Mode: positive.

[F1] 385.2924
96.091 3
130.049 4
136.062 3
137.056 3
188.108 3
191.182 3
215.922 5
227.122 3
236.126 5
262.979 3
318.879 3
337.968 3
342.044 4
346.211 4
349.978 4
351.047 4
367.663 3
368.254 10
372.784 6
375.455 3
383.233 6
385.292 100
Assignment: Fragments with one fitting formula: 130.049 C5H8NO3+. Formula: undetermined. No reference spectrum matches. Observed at 572 s.

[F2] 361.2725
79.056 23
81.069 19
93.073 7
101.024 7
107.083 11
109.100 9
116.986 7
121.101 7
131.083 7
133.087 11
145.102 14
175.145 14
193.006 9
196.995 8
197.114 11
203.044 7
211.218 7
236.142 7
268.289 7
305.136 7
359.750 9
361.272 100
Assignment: Ion formula probably C23H37O3+. Observed at 592 s.

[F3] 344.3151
86.058 2 C4H8NO+
88.076 6 C4H10NO+
95.083 2
109.099 2
118.918 1
252.254 2
264.271 2
265.247 2
270.278 4 C17H36NO+ loss of C3H6O2
282.277 33 C18H36NO+ loss of C2H6O2
283.280 8
284.286 2
289.216 1
299.785 1
300.289 40 C18H38NO2+ loss of C2H4O
301.295 6
302.086 1
308.283 1
326.307 4
328.311 1
342.182 3
344.315 100 precursor
Assignment: Ion formula probably C20H42NO3+. This scan alone may not settle the call. (p = 0.81). Observed at 496 s.

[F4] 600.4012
85.100 2
104.107 7 C5H14NO+
124.998 2
127.037 2
155.008 3
173.019 5 C3H10O6P+
184.072 30 C5H15NO4P+
185.076 3
267.264 4
335.074 4
341.303 100 C21H41O3+
342.274 3
342.307 27
343.308 2
368.139 2
527.385 2
565.309 5
583.324 25
584.326 4
600.398 42 precursor
Assignment: Likely formula C32H58NO7P ([M+H]+, ion C32H59NO7P+). Likely class: Glycerophospholipids. (p = 0.85). Observed at 565 s.

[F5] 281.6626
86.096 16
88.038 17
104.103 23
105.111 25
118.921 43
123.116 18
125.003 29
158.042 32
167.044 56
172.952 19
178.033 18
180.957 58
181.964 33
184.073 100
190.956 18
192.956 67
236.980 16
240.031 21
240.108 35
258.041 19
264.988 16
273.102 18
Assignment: Formula: undetermined. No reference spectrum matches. Observed at 555 s.

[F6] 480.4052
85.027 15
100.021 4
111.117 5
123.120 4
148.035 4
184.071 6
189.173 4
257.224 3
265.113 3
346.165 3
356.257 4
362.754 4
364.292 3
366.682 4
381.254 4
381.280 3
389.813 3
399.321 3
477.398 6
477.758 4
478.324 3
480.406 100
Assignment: Fragments with one fitting formula: 111.117 C8H15+. Formula: undetermined. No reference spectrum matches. Observed at 595 s.

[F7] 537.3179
95.086 7
104.107 6
155.010 14
173.018 8
184.069 10
189.163 7 C14H21+
229.040 6
291.269 13
347.292 11 C23H39O2+
365.304 100 C23H41O3+
366.307 41
367.313 8
371.261 8
371.764 9
447.270 8
460.957 7
501.295 11 C26H46O7P+ loss of 2 H2O
502.302 6
502.513 7
519.313 8
520.302 15
535.386 14
Assignment: Probably LPG 20:2, C26H49O9P, as [M+H]+. (p = 0.75). Observed at 575 s.

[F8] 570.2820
88.038 21 C3H6NO2+
104.104 14
106.048 32 C3H8NO3+
119.085 7 C9H11+
133.099 15
161.094 10 C11H13O+
161.131 8 C12H17+
173.020 8 C3H10O6P+
184.073 62
207.995 22
260.053 10
312.238 10
363.291 13
385.273 73 C25H37O3+
386.273 23
387.282 16
388.295 7
503.180 8
552.270 28 C28H43NO8P+ loss of H2O
568.274 12
568.337 98
570.282 100 precursor
Assignment: Ion formula C28H45NO9P+; adduct and structure open. (p = 0.96). Observed at 501 s.

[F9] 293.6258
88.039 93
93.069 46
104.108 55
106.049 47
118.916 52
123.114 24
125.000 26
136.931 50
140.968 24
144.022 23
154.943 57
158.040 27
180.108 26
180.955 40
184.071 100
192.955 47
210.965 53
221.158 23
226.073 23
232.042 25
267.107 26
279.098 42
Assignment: Fragments with one fitting formula: 88.039 C3H6NO2+. Formula: undetermined. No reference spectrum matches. Observed at 512 s.

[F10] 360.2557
79.052 7 C6H7+
81.071 10 C6H9+
95.903 6
114.038 6
136.925 6
156.052 7
172.172 7
219.213 6
244.957 7
253.204 8
253.270 6
256.264 7 C16H34NO+
291.214 10
296.244 55
297.238 7 C18H33O3+ loss of CH5NS
302.970 7
314.255 20
342.185 6
342.209 7
342.246 100 C19H36NO2S+ loss of H2O
343.246 25
360.253 48 precursor
Assignment: Ion formula probably C19H38NO3S+. (p = 0.70). Observed at 536 s.

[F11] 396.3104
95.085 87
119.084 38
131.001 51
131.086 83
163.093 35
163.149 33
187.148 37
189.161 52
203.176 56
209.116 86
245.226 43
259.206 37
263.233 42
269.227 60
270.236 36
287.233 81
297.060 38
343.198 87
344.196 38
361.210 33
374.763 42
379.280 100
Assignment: Ion formula probably C23H42NO4+. Observed at 591 s.

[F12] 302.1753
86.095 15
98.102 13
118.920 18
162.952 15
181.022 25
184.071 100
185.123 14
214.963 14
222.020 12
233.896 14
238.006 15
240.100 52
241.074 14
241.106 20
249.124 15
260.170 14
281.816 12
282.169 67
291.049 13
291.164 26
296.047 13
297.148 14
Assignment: Neutral losses: HF to 282.169. Fragments with one fitting formula: 86.095 C5H12N+. Formula: undetermined. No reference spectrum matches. Observed at 545 s.

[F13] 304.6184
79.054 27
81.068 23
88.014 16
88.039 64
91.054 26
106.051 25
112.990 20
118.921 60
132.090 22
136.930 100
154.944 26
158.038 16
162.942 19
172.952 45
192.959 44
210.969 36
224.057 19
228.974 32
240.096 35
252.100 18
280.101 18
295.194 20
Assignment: Fragments with one fitting formula: 91.054 C7H7+, 88.039 C3H6NO2+, 79.054 C6H7+. Possible markers: 91.054 (benzyl or tropylium). Formula: undetermined. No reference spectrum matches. Observed at 497 s.

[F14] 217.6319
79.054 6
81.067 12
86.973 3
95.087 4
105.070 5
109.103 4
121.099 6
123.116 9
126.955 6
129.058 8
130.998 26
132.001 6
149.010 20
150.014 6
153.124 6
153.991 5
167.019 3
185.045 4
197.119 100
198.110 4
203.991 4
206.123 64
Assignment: Formula: undetermined. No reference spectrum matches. Observed at 594 s.

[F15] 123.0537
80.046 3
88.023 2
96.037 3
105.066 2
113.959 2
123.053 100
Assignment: Ion formula C6H7N2O+; adduct and structure open. This scan alone may not settle the call. Observed at 518 s.

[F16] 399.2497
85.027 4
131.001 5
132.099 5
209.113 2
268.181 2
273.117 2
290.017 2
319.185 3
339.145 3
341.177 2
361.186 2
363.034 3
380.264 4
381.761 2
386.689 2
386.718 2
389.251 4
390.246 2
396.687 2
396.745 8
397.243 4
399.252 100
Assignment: Formula: undetermined. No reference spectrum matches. Observed at 561 s.

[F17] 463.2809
93.070 6 C7H9+
96.089 7
98.983 6 H4O4P+
125.000 6 C2H6O4P+
127.014 10 C2H8O4P+
155.009 21 C3H8O5P+
158.966 6
176.991 6
183.040 72 C5H12O5P+
184.045 10
188.027 6
201.047 36
263.237 14 C18H31O+
264.245 11
283.173 7
331.717 7
334.150 7
337.272 100 C21H37O3+
338.270 13
338.299 8
445.268 37 C23H42O6P+ loss of H2O
463.287 8
Assignment: Likely CCCCCC=CCC=CCCCCCCCC(=O)OCC(O)COP(=O)(O)OCC or a close isomer (C23H43O7P, [M+H]+). Likely class: Glycerophospholipids. (p = 0.72). Observed at 571 s.
Chance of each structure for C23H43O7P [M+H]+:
CCCCCC=CCC=CCCCCCCCC(=O)OCC(O)COP(=O)(O)OCC, p=72%
something else, p=28%

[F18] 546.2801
88.036 7
104.107 25 C5H14NO+
120.966 8 C2H2O4P+
184.071 97
189.987 8
207.998 6
339.291 34
340.292 7
365.301 12
389.300 6 C23H42NaO3+
441.237 13
459.247 50
460.250 9
475.211 26
485.260 24 C23H43NaO7P+ loss of CH3NO2
486.275 11
507.220 14
525.231 6
530.313 30
543.268 7
544.340 38
546.281 100 precursor
Assignment: Ion formula probably C24H46NNaO9P+. This scan alone may not settle the call. (p = 0.78). Observed at 524 s.

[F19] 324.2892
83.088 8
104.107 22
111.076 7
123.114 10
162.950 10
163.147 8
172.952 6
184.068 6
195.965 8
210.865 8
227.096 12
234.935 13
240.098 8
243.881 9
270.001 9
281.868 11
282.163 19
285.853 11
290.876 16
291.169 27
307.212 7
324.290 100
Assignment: Ion formula probably C20H38NO2+. Observed at 559 s.

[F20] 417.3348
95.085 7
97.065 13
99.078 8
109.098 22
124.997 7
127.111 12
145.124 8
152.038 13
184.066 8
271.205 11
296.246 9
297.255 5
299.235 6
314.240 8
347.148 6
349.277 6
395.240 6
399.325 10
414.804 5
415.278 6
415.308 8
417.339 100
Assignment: Neutral losses: H2O to 399.325. Fragments with one fitting formula: 95.085 C7H11+. Formula: undetermined. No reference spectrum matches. Observed at 562 s.

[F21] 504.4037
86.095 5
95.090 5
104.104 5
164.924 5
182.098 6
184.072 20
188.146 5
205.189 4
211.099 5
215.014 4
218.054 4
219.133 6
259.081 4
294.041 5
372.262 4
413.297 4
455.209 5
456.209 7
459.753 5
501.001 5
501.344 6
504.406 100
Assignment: Fragments with one fitting formula: 86.095 C5H12N+. Formula: undetermined. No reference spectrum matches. Observed at 582 s.

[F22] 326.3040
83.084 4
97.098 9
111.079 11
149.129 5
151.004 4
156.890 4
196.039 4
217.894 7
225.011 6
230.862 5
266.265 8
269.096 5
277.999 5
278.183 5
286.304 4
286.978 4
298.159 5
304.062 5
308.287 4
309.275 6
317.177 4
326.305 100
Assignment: Ion formula C20H40NO2+; adduct and structure open. Observed at 595 s.

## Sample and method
Source: Mus musculus
MS platform: maXis
Health: autism spectrum disorder model
Data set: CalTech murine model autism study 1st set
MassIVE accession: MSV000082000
